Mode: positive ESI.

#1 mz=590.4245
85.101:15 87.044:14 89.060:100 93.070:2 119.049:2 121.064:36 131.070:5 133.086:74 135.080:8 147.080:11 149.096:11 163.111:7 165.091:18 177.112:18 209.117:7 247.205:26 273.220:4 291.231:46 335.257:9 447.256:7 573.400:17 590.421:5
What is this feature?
Tentatively CCCCCCCCCc1ccc(OCCOCCOCCOCCOCCOCCOCCOCCO)cc1 or a related isomer (C31H56O9, [M+NH4]+). Class: Phenol ethers. (p = 0.52). tR 337 s.
Structure candidates for C31H56O9 [M+NH4]+, most likely first: CCCCCCCCCc1ccc(OCCOCCOCCOCCOCCOCCOCCOCCO)cc1: 0.30; CCCCCCC(C)(C)c1ccc(OCCOCCOCCOCCOCCOCCOCCOCCO)cc1: 0.20; something else: 0.50
Assigned peaks: m/z 85.101 C6H13+; m/z 87.044 C4H7O2+; m/z 121.064 C8H9O+; m/z 131.070 C6H11O3+; m/z 135.080 C9H11O+; m/z 147.080 C10H11O+; m/z 149.096 C10H13O+; m/z 163.111 C11H15O+; m/z 165.091 C10H13O2+; m/z 209.117 C12H17O3+; m/z 247.205 C17H27O+; m/z 273.220 C19H29O+; m/z 291.231 C19H31O2+; m/z 447.256 C22H39O9+; m/z 573.400 C31H57O9+ (NH3 lost); m/z 590.421 precursor

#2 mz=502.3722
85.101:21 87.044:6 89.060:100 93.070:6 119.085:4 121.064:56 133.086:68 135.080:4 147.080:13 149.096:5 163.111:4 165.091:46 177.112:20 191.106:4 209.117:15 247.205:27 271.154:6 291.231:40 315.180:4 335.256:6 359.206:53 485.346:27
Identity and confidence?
Tentatively CCCCCCCCCc1ccc(OCCOCCOCCOCCOCCOCCO)cc1 or a related isomer (C27H48O7, [M+NH4]+). Class: Benzene and substituted derivatives. (p = 0.51). tR 338 s.
Structure candidates for C27H48O7 [M+NH4]+, most likely first: CCCCCCC(C)(C)c1ccc(OCCOCCOCCOCCOCCOCCO)cc1: 0.21; CCCCCCCCCc1ccc(OCCOCCOCCOCCOCCOCCO)cc1: 0.14; something else: 0.65
Assigned peaks: m/z 85.101 C6H13+; m/z 87.044 C4H7O2+; m/z 93.070 C7H9+; m/z 119.085 C9H11+; m/z 121.064 C8H9O+; m/z 147.080 C10H11O+; m/z 149.096 C10H13O+; m/z 165.091 C10H13O2+; m/z 209.117 C12H17O3+; m/z 247.205 C17H27O+; m/z 271.154 C14H23O5+; m/z 315.180 C16H27O6+; m/z 359.206 C18H31O7+; m/z 485.346 C27H49O7+ (NH3 lost)

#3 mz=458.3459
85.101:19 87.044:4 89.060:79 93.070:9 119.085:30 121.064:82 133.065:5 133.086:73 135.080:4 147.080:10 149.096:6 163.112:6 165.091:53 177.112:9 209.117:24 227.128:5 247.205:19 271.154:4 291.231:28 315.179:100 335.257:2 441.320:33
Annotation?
Tentatively CCCCCCCCCc1ccc(OCCOCCOCCOCCOCCO)cc1 or a related isomer (C25H44O6, [M+NH4]+). Class: Benzene and substituted derivatives. (p = 0.51). tR 339 s.
Structure candidates for C25H44O6 [M+NH4]+, most likely first: CCCCCCC(C)(C)c1ccc(OCCOCCOCCOCCOCCO)cc1: 0.28; CCCCCCCCCc1ccc(OCCOCCOCCOCCOCCO)cc1: 0.14; something else: 0.58
Assigned peaks: m/z 85.101 C6H13+; m/z 87.044 C4H7O2+; m/z 93.070 C7H9+; m/z 119.085 C9H11+; m/z 121.064 C8H9O+; m/z 133.065 C9H9O+; m/z 135.080 C9H11O+; m/z 147.080 C10H11O+; m/z 149.096 C10H13O+; m/z 163.112 C11H15O+; m/z 165.091 C10H13O2+; m/z 209.117 C12H17O3+; m/z 227.128 C12H19O4+; m/z 247.205 C17H27O+; m/z 271.154 C14H23O5+; m/z 315.179 C16H27O6+; m/z 441.320 C25H45O6+ (NH3 lost)

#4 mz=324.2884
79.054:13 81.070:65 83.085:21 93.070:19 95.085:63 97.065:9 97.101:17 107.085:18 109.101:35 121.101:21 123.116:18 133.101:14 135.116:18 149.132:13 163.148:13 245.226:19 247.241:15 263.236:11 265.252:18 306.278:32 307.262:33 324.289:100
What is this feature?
C20H38NO2+; most likely C20H37NO2 as [M+H]+. No structure assigned. (p = 0.95). tR 340 s.
Assigned peaks: m/z 79.054 C6H7+; m/z 81.070 C6H9+; m/z 83.085 C6H11+; m/z 93.070 C7H9+; m/z 95.085 C7H11+; m/z 97.065 C6H9O+; m/z 97.101 C7H13+; m/z 107.085 C8H11+; m/z 109.101 C8H13+; m/z 121.101 C9H13+; m/z 123.116 C9H15+; m/z 133.101 C10H13+; m/z 135.116 C10H15+; m/z 149.132 C11H17+; m/z 163.148 C12H19+; m/z 245.226 C18H29+ (C2H9NO2 lost); m/z 247.241 C18H31+ (C2H7NO2 lost); m/z 263.236 C18H31O+ (C2H7NO lost); m/z 265.252 C18H33O+ (C2H5NO lost); m/z 306.278 C20H36NO+ (H2O lost); m/z 307.262 C20H35O2+ (NH3 lost); m/z 324.289 precursor

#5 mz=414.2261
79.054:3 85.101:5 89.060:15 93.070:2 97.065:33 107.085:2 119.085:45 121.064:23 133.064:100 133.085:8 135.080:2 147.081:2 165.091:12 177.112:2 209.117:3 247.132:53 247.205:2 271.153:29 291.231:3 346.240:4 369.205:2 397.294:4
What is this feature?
C24H32NO5+; most likely C24H28O5 as [M+NH4]+. No structure assigned. Class: Benzene and substituted derivatives. (p = 0.72). tR 340 s.
Assigned peaks: m/z 85.101 C6H13+; m/z 97.065 C6H9O+; m/z 119.085 C9H11+; m/z 121.064 C8H9O+; m/z 133.064 C9H9O+; m/z 165.091 C10H13O2+; m/z 247.132 C15H19O3+; m/z 271.153 C14H23O5+

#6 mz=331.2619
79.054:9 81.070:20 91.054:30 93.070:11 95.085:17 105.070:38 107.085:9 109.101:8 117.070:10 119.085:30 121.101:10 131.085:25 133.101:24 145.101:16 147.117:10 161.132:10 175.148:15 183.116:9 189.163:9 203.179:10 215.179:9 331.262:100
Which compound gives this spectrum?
C22H35O2+; most likely C22H34O2 as [M+H]+. No structure assigned. Class: Fatty Acyls. (p = 0.81). tR 342 s.
Assigned peaks: m/z 79.054 C6H7+; m/z 81.070 C6H9+; m/z 91.054 C7H7+; m/z 93.070 C7H9+; m/z 95.085 C7H11+; m/z 105.070 C8H9+; m/z 107.085 C8H11+; m/z 109.101 C8H13+; m/z 117.070 C9H9+; m/z 119.085 C9H11+; m/z 121.101 C9H13+; m/z 131.085 C10H11+; m/z 133.101 C10H13+; m/z 145.101 C11H13+; m/z 147.117 C11H15+; m/z 161.132 C12H17+; m/z 175.148 C13H19+; m/z 189.163 C14H21+; m/z 203.179 C15H23+; m/z 215.179 C16H23+; m/z 331.262 precursor

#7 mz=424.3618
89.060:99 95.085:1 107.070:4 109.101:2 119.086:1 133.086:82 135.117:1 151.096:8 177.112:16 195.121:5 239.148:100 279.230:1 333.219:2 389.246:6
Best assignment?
[M+NH4]+ of C22H46O6; probably Laureth-5, CCCCCCCCCCCCOCCOCCOCCOCCOCCO or a near isomer. Class: Organooxygen compounds. (p = 0.77). tR 344 s.
Structure candidates for C22H46O6 [M+NH4]+, most likely first: Laureth-5, CCCCCCCCCCCCOCCOCCOCCOCCOCCO: 0.49; CCCCCCCCCCC(C)OCCOCCOCCOCCOCCO: 0.17; CCCCCCCCCC(CC)OCCOCCOCCOCCOCCO: 0.09; CCCCCCCC(CCCC)OCCOCCOCCOCCOCCO: 0.04; something else: 0.21
Assigned peaks: m/z 107.070 C4H11O3+; m/z 151.096 C6H15O4+; m/z 195.121 C8H19O5+; m/z 239.148 C10H23O6+

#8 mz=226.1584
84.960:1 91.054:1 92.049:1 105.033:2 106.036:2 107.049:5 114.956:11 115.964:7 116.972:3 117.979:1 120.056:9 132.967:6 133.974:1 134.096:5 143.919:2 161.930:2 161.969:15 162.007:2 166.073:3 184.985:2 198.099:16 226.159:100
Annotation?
Best ion formula, uncertain: C16H20N+. The call may need more than this one scan. tR 344 s.

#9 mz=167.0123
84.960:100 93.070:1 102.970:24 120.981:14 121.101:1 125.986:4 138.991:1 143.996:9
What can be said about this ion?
Likely inorganic or metal-containing ion. (p = 0.80). tR 344 s.

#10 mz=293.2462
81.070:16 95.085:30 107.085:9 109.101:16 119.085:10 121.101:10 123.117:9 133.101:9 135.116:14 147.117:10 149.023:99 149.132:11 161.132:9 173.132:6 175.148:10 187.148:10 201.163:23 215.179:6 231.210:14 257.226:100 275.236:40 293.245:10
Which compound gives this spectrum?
C19H33O2+; most likely C19H32O2 as [M+H]+. No structure assigned. (p = 0.87). tR 346 s.
Assigned peaks: m/z 81.070 C6H9+; m/z 95.085 C7H11+; m/z 107.085 C8H11+; m/z 109.101 C8H13+; m/z 119.085 C9H11+; m/z 121.101 C9H13+; m/z 123.117 C9H15+; m/z 133.101 C10H13+; m/z 135.116 C10H15+; m/z 147.117 C11H15+; m/z 149.132 C11H17+; m/z 161.132 C12H17+; m/z 175.148 C13H19+; m/z 215.179 C16H23+ (C3H10O2 lost); m/z 231.210 C17H27+ (C2H6O2 lost); m/z 257.226 C19H29+ (2 H2O lost); m/z 275.236 C19H31O+ (H2O lost); m/z 293.245 precursor

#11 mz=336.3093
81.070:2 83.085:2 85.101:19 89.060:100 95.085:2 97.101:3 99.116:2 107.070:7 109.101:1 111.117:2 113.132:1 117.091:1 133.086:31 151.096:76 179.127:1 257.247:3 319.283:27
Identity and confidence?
[M+NH4]+ of C18H38O4; probably Triethylene Glycol Monododecyl Ether, CCCCCCCCCCCCOCCOCCOCCO or a near isomer. Class: Organooxygen compounds. (p = 0.72). tR 350 s.
Structure candidates for C18H38O4 [M+NH4]+, most likely first: Triethylene Glycol Monododecyl Ether, CCCCCCCCCCCCOCCOCCOCCO: 0.72; 2-[2-[2-(10-methylundecoxy)ethoxy]ethoxy]ethanol, CC(C)CCCCCCCCCOCCOCCOCCO: 0.06; 2-[2-[2-(3-methylundecoxy)ethoxy]ethoxy]ethanol, CCCCCCCCC(C)CCOCCOCCOCCO: 0.05; 2-[2-[2-(9-methylundecoxy)ethoxy]ethoxy]ethanol, CCC(C)CCCCCCCCOCCOCCOCCO: 0.04; 2-[2-[2-(5-methylundecoxy)ethoxy]ethoxy]ethanol, CCCCCCC(C)CCCCOCCOCCOCCO: 0.03; something else: 0.10
Assigned peaks: m/z 85.101 C6H13+; m/z 107.070 C4H11O3+; m/z 151.096 C6H15O4+; m/z 319.283 C18H39O4+ (NH3 lost)

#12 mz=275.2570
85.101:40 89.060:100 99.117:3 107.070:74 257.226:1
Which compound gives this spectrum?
[M+H]+ of C16H34O3; probably 2-(2-dodecoxyethoxy)ethanol, CCCCCCCCCCCCOCCOCCO or a near isomer. Class: Organooxygen compounds. (p = 0.76). tR 351 s.
Structure candidates for C16H34O3 [M+H]+, most likely first: 2-(2-dodecoxyethoxy)ethanol, CCCCCCCCCCCCOCCOCCO: 0.76; something else: 0.24
Assigned peaks: m/z 85.101 C6H13+; m/z 107.070 C4H11O3+

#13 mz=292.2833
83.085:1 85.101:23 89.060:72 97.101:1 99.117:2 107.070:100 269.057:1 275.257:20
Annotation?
Tentatively 2-(2-dodecoxyethoxy)ethanol, CCCCCCCCCCCCOCCOCCO or a related isomer (C16H34O3, [M+NH4]+). Class: Organooxygen compounds. (p = 0.54). tR 351 s.
Structure candidates for C16H34O3 [M+NH4]+, most likely first: 2-(2-dodecoxyethoxy)ethanol, CCCCCCCCCCCCOCCOCCO: 0.54; 2-[2-(10-methylundecoxy)ethoxy]ethanol, CC(C)CCCCCCCCCOCCOCCO: 0.04; 2-[2-(9-methylundecoxy)ethoxy]ethanol, CCC(C)CCCCCCCCOCCOCCO: 0.03; something else: 0.39
Assigned peaks: m/z 85.101 C6H13+; m/z 107.070 C4H11O3+; m/z 275.257 C16H35O3+ (NH3 lost)

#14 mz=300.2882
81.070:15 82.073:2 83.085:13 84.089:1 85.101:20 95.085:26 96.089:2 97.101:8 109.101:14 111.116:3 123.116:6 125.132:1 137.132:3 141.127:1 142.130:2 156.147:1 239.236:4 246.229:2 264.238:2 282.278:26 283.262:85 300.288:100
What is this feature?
[M+H]+ of C18H37NO2; probably Palmitoylethanolamide, CCCCCCCCCCCCCCCC(=O)NCCO or a near isomer. Class: Organonitrogen compounds. (p = 0.76). tR 351 s.
Structure candidates for C18H37NO2 [M+H]+, most likely first: Palmitoylethanolamide, CCCCCCCCCCCCCCCC(=O)NCCO: 0.76; 2-aminoethyl hexadecanoate, CCCCCCCCCCCCCCCC(=O)OCCN: 0.04; something else: 0.20
Assigned peaks: m/z 81.070 C6H9+; m/z 83.085 C6H11+; m/z 85.101 C6H13+; m/z 95.085 C7H11+; m/z 97.101 C7H13+; m/z 109.101 C8H13+; m/z 123.116 C9H15+; m/z 239.236 C16H31O+ (C2H7NO lost); m/z 282.278 C18H36NO+ (H2O lost); m/z 283.262 C18H35O2+ (NH3 lost); m/z 300.288 precursor

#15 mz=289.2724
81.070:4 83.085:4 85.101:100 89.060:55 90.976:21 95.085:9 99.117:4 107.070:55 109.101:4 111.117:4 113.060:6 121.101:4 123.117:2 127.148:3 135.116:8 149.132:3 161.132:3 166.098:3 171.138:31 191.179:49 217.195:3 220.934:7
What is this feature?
C17H37O3+; most likely C17H36O3 as [M+H]+. No structure assigned. This scan alone may not settle the call. (p = 0.91). tR 353 s.
Assigned peaks: m/z 83.085 C6H11+; m/z 85.101 C6H13+; m/z 95.085 C7H11+; m/z 107.070 C4H11O3+; m/z 111.117 C8H15+; m/z 135.116 C10H15+; m/z 191.179 C14H23+ (C3H14O3 lost)

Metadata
Organism: Homo sapiens
MS platform: Q Exactive
Material: tooth powder
Extract: methanol-water (1:1)
Method: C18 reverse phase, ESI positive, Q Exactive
Clinical group: no disease reported
Dataset: phase2 1000 teeth
Keywords: Teeth, Stains
